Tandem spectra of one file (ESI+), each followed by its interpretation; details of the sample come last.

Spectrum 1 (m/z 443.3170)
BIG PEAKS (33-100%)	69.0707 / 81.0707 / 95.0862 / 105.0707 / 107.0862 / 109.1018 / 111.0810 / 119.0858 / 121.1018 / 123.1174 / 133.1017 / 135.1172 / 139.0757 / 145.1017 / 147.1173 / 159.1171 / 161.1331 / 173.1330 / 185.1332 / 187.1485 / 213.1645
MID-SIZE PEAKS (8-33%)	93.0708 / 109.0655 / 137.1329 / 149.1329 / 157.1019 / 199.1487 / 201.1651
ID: Fragments with one fitting formula: 173.1330 C13H17+, 157.1019 C12H13+, 137.1329 C10H17+, 119.0858 C9H11+, 109.1018 C8H13+, 109.0655 C7H9O+, 107.0862 C8H11+, 105.0707 C8H9+, 95.0862 C7H11+, 93.0708 C7H9+, 81.0707 C6H9+, 69.0707 C5H9+. It comes off at 5.7 min.

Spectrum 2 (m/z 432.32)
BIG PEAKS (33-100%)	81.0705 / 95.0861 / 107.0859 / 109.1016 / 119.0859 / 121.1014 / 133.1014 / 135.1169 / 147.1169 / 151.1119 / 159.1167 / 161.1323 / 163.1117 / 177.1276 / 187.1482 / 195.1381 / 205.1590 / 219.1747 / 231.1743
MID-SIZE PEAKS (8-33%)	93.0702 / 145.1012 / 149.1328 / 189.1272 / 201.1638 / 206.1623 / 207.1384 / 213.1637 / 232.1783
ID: Fragments with one fitting formula: 119.0859 C9H11+, 109.1016 C8H13+, 107.0859 C8H11+, 95.0861 C7H11+, 93.0702 C7H9+, 81.0705 C6H9+. It comes off at 5.8 min.

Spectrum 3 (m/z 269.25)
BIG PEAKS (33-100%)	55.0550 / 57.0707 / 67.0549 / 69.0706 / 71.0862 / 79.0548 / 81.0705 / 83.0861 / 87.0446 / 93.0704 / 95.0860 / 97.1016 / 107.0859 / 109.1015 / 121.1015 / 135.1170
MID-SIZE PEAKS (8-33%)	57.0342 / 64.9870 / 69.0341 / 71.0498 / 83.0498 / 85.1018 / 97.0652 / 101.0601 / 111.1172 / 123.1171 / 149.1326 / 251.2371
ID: Fragments with one fitting formula: 87.0446 C4H7O2+, 85.1018 C6H13+, 83.0861 C6H11+, 83.0498 C5H7O+, 81.0705 C6H9+, 71.0862 C5H11+, 71.0498 C4H7O+, 69.0706 C5H9+, 69.0341 C4H5O+, 67.0549 C5H7+, 57.0707 C4H9+, 57.0342 C3H5O+, 55.0550 C4H7+. It comes off at 5.8 min.

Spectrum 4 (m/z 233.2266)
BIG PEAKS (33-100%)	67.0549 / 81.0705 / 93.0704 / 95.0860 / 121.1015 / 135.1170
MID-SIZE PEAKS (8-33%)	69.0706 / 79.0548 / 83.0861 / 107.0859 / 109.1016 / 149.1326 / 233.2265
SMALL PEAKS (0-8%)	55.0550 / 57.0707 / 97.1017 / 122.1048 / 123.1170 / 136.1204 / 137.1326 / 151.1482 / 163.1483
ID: Fragments with one fitting formula: 163.1483 C12H19+, 109.1016 C8H13+, 107.0859 C8H11+, 95.0860 C7H11+, 93.0704 C7H9+, 83.0861 C6H11+, 81.0705 C6H9+, 79.0548 C6H7+, 69.0706 C5H9+, 67.0549 C5H7+, 55.0550 C4H7+. It comes off at 5.8 min.

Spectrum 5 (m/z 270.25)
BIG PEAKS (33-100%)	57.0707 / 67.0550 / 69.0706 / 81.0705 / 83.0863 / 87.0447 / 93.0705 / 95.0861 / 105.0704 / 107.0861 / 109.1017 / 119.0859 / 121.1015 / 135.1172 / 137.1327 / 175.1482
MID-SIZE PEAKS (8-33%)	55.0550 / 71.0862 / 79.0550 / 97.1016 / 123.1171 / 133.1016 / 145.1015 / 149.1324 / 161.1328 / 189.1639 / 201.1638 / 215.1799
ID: Best ion formula, uncertain: C17H33O2+. What was isolated is the M+1 isotope of that ion. Confidence 0.82. It comes off at 5.8 min.

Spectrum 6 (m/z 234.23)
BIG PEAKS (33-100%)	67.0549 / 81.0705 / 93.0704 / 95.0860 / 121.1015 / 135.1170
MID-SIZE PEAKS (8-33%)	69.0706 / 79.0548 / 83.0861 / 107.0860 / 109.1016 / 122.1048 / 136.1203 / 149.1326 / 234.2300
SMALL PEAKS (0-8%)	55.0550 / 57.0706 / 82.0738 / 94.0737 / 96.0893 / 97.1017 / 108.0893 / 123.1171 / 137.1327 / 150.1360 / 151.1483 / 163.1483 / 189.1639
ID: The ion is C17H29+. What was isolated is the M+1 isotope of that ion. Confidence 0.98. It comes off at 5.8 min.

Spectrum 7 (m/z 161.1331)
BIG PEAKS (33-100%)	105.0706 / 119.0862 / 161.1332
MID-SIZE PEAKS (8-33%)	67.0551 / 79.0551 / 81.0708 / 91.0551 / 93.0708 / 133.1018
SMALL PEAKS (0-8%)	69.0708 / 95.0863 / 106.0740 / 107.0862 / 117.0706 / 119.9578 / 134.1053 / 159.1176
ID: Fragments with one fitting formula: 119.0862 C9H11+, 107.0862 C8H11+, 105.0706 C8H9+, 95.0863 C7H11+, 93.0708 C7H9+, 91.0551 C7H7+, 81.0708 C6H9+, 79.0551 C6H7+, 69.0708 C5H9+, 67.0551 C5H7+. Often a marker: 91.0551 (benzyl or tropylium); isomers are possible. It comes off at 5.8 min.

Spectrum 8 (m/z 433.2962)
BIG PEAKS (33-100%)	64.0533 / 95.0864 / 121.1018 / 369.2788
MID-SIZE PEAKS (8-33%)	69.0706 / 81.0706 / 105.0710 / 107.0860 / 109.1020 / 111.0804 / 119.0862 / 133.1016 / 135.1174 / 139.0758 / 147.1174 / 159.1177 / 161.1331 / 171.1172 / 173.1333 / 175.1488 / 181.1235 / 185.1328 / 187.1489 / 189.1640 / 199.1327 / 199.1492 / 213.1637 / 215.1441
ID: Fragments with one fitting formula: 173.1333 C13H17+, 171.1172 C13H15+, 119.0862 C9H11+, 109.1020 C8H13+, 107.0860 C8H11+, 105.0710 C8H9+, 95.0864 C7H11+, 81.0706 C6H9+, 69.0706 C5H9+. It comes off at 5.9 min.

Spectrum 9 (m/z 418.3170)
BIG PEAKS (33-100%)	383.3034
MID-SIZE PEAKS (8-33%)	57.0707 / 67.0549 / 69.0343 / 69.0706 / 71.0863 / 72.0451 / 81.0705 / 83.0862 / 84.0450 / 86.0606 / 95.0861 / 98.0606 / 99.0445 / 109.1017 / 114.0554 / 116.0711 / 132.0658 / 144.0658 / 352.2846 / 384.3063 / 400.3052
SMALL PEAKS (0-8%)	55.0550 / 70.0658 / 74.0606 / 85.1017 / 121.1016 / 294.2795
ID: Fragments with one fitting formula: 144.0658 C6H10NO3+, 132.0658 C5H10NO3+, 116.0711 C5H10NO2+, 114.0554 C5H8NO2+, 109.1017 C8H13+, 95.0861 C7H11+, 86.0606 C4H8NO+, 85.1017 C6H13+, 84.0450 C4H6NO+, 83.0862 C6H11+, 81.0705 C6H9+, 74.0606 C3H8NO+, 72.0451 C3H6NO+, 71.0863 C5H11+, 70.0658 C4H8N+, 69.0706 C5H9+, 69.0343 C4H5O+, 67.0549 C5H7+, 57.0707 C4H9+, 55.0550 C4H7+. It comes off at 6.0 min.

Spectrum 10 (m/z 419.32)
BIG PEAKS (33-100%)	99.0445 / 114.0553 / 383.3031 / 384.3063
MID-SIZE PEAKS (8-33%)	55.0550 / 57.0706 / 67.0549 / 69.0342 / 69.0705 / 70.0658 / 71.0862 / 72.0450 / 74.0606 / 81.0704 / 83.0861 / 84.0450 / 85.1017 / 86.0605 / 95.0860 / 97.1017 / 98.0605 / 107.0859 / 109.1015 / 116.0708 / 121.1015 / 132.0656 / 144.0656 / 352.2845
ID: Fragments with one fitting formula: 144.0656 C6H10NO3+, 132.0656 C5H10NO3+, 116.0708 C5H10NO2+, 114.0553 C5H8NO2+, 109.1015 C8H13+, 107.0859 C8H11+, 97.1017 C7H13+, 95.0860 C7H11+, 86.0605 C4H8NO+, 85.1017 C6H13+, 84.0450 C4H6NO+, 83.0861 C6H11+, 81.0704 C6H9+, 74.0606 C3H8NO+, 72.0450 C3H6NO+, 71.0862 C5H11+, 70.0658 C4H8N+, 69.0705 C5H9+, 69.0342 C4H5O+, 67.0549 C5H7+, 57.0706 C4H9+, 55.0550 C4H7+. It comes off at 6.0 min.

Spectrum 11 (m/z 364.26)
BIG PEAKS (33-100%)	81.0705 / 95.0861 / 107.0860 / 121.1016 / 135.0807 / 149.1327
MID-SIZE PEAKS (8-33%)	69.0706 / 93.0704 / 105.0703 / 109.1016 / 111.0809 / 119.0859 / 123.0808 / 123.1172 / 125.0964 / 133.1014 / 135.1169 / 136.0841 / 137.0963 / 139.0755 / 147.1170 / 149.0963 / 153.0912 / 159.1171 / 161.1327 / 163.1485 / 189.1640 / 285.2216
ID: Fragments with one fitting formula: 163.1485 C12H19+, 119.0859 C9H11+, 109.1016 C8H13+, 107.0860 C8H11+, 105.0703 C8H9+, 95.0861 C7H11+, 93.0704 C7H9+, 81.0705 C6H9+, 69.0706 C5H9+. It comes off at 6.0 min.

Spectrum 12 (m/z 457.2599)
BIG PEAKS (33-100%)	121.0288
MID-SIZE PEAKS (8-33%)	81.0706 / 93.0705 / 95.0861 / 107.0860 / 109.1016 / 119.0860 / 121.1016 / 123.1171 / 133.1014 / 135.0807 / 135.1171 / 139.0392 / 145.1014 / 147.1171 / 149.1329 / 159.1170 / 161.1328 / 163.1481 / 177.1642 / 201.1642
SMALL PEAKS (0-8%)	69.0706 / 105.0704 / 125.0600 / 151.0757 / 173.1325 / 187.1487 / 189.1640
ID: Fragments with one fitting formula: 173.1325 C13H17+, 163.1481 C12H19+, 119.0860 C9H11+, 109.1016 C8H13+, 107.0860 C8H11+, 105.0704 C8H9+, 95.0861 C7H11+, 93.0705 C7H9+, 81.0706 C6H9+, 69.0706 C5H9+. It comes off at 6.0 min.

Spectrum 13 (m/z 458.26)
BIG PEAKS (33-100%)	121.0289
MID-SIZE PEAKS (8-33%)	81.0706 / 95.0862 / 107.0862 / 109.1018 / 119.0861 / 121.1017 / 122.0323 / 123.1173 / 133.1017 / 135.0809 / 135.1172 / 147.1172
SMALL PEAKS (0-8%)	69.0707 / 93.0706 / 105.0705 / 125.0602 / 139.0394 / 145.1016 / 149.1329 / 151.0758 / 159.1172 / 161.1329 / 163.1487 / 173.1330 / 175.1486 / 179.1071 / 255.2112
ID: Best ion formula, uncertain: C27H37O6+. What was isolated is the M+1 isotope of that ion. Confidence 0.63. It comes off at 6.1 min.

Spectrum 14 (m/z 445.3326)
BIG PEAKS (33-100%)	69.0709 / 81.0707 / 93.0706 / 95.0862 / 107.0861 / 109.1018 / 119.0860 / 121.1017 / 133.1017 / 135.1171 / 145.1013 / 147.1173 / 149.1329 / 159.1174 / 161.1333 / 173.1329 / 175.1488 / 177.1641 / 187.1488 / 203.1795 / 213.1645
MID-SIZE PEAKS (8-33%)	105.0701 / 111.0807 / 123.1174 / 177.1280 / 189.1640 / 201.1643 / 215.1800
ID: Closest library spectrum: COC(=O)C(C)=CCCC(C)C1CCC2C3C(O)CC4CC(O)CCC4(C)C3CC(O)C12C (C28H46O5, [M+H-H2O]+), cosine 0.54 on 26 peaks; too weak to name it. Fragments with one fitting formula: 173.1329 C13H17+, 119.0860 C9H11+, 109.1018 C8H13+, 107.0861 C8H11+, 105.0701 C8H9+, 95.0862 C7H11+, 93.0706 C7H9+, 81.0707 C6H9+, 69.0709 C5H9+. It comes off at 6.2 min.

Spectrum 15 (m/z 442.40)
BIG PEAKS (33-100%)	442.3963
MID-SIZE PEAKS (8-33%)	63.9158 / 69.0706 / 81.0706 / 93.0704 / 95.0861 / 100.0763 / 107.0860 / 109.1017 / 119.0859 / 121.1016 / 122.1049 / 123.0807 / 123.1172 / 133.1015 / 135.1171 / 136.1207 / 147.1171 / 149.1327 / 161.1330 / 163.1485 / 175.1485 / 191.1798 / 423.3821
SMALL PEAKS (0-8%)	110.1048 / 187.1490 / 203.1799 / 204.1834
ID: Fragments with one fitting formula: 163.1485 C12H19+, 119.0859 C9H11+, 109.1017 C8H13+, 107.0860 C8H11+, 95.0861 C7H11+, 93.0704 C7H9+, 81.0706 C6H9+, 69.0706 C5H9+. It comes off at 6.2 min.

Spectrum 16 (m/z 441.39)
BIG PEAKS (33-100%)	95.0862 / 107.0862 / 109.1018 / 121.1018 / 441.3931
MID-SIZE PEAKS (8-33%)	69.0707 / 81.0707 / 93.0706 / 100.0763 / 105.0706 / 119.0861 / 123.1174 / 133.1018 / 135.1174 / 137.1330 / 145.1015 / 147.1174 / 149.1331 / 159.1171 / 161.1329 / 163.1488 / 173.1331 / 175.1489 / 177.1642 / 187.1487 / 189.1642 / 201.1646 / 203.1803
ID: Fragments with one fitting formula: 173.1331 C13H17+, 163.1488 C12H19+, 137.1330 C10H17+, 119.0861 C9H11+, 109.1018 C8H13+, 107.0862 C8H11+, 105.0706 C8H9+, 95.0862 C7H11+, 93.0706 C7H9+, 81.0707 C6H9+, 69.0707 C5H9+. It comes off at 6.2 min.

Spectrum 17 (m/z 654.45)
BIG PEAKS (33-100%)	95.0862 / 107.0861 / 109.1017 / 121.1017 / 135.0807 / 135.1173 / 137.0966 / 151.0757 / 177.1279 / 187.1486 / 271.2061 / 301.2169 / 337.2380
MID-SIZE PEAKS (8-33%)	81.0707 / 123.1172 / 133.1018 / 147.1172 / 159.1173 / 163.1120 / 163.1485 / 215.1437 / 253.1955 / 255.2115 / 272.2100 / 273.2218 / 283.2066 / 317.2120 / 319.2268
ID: Fragments with one fitting formula: 163.1485 C12H19+, 109.1017 C8H13+, 107.0861 C8H11+, 95.0862 C7H11+, 81.0707 C6H9+. It comes off at 6.3 min.

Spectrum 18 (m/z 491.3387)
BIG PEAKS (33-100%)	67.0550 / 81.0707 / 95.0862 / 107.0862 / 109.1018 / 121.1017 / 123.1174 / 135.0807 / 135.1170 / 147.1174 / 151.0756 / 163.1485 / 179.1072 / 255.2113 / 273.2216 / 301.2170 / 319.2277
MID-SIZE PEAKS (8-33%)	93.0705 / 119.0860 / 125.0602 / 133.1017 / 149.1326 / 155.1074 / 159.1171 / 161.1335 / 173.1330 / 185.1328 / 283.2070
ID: Fragments with one fitting formula: 173.1330 C13H17+, 163.1485 C12H19+, 119.0860 C9H11+, 109.1018 C8H13+, 107.0862 C8H11+, 95.0862 C7H11+, 93.0705 C7H9+, 81.0707 C6H9+, 67.0550 C5H7+. It comes off at 6.3 min.

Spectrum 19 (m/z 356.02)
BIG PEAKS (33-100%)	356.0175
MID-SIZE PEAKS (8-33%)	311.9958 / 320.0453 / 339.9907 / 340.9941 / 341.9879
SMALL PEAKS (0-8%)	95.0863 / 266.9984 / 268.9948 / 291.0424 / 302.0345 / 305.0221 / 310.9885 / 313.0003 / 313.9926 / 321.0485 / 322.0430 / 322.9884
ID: Fragments with one fitting formula: 95.0863 C7H11+. It comes off at 6.3 min.

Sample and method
Organism or sample type: Euphorbiaceae
Instrument: Q-Exactive Plus
Preparation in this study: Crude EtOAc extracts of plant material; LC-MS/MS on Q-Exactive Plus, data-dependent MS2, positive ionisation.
Method: Q-Exactive Plus, ddMS2, positive mode
Extract: ethyl acetate
Setting: New Caledonia
Material: plant crude extract
Project: New Caledonian Euphorbiaceae part2
